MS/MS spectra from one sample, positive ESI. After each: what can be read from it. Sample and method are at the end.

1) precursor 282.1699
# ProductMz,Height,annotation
83.0499,1.82,C5H7O+
95.0499,2.46,C6H7O+
97.0289,4.58,C5H5O2+
99.0445,1.61,C5H7O2+
111.0446,3.78,C6H7O2+
125.0601,2.16,C7H9O2+
127.0394,5.61,C6H7O3+
139.0393,1.89,C7H7O3+
141.0549,3.33,C7H9O3+
151.0754,4.11,C9H11O2+
155.0342,1.82,C7H7O4+
169.0497,7.31,C8H9O4+
174.0910,1.65,
179.0709,2.41,C10H11O3+
183.0291,2.30,
187.0607,1.63,
194.0815,1.77,C10H12NO3+ loss of C5H12O
197.0446,12.84,
197.0807,11.72,C10H13O4+ loss of C5H11N
204.1021,1.80,C12H14NO2+ loss of C3H10O2
208.1336,2.05,C12H18NO2+ loss of C3H6O2
215.0552,8.23,
215.0908,4.35,
218.0802,1.76,
222.1486,2.24,C13H20NO2+ loss of C2H4O2
236.0923,2.62,
236.1276,4.20,C13H18NO3+ loss of C2H6O
236.1649,1.66,C14H22NO2+ loss of CH2O2
237.1235,3.76,
246.0760,2.22,
250.0717,2.71,
264.0835,4.75,
264.1214,6.67,
264.1614,2.27,
265.1189,4.68,
282.1710,100.00,C15H24NO4+ precursor
Interpretation: Best ion formula, uncertain: C15H24NO4+. It comes off at 1.6 min.

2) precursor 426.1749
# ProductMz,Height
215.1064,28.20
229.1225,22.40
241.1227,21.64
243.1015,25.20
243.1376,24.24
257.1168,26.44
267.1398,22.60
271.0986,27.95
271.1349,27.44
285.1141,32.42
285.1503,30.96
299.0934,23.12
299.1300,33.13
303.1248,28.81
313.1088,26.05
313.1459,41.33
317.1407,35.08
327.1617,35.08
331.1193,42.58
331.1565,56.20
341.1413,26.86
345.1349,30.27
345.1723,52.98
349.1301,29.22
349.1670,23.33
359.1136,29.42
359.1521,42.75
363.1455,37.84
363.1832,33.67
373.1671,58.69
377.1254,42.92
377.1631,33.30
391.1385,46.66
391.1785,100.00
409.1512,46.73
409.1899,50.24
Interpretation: Best ion formula, uncertain: C20H28NO9+. Another ion of the same compound would help confirm this. It comes off at 6.2 min.

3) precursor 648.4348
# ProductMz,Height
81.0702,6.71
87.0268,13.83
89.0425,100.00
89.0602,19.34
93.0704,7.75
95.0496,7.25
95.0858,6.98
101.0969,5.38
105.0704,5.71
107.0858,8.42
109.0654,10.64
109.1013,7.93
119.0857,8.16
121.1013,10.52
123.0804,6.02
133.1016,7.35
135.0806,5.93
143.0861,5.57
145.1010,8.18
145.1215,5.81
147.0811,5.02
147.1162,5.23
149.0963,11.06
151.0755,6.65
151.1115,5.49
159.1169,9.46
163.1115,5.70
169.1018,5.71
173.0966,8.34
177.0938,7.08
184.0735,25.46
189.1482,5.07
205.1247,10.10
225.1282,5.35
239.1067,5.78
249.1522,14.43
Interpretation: Low-mass fragments fit 169.1018 C13H13+, 159.1169 C12H15+, 149.0963 C10H13O+, 145.1010 C11H13+, 143.0861 C11H11+, 135.0806 C9H11O+, 133.1016 C10H13+, 123.0804 C8H11O+, 121.1013 C9H13+, 119.0857 C9H11+, 109.1013 C8H13+, 109.0654 C7H9O+, 107.0858 C8H11+, 105.0704 C8H9+, 101.0969 C6H13O+, 95.0858 C7H11+, 95.0496 C6H7O+, 93.0704 C7H9+, 89.0602 C4H9O2+, 81.0702 C6H9+. Possible markers: 89.0602 (polyethylene glycol unit). It comes off at 10.0 min.

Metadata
Source given for the study: environmental samples
Instrument: Q Exactive
Preparation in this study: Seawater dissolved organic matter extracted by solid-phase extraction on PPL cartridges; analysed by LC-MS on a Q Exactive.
Material: seawater dissolved organic matter
Extract: solid-phase extraction, PPL cartridge
Setting: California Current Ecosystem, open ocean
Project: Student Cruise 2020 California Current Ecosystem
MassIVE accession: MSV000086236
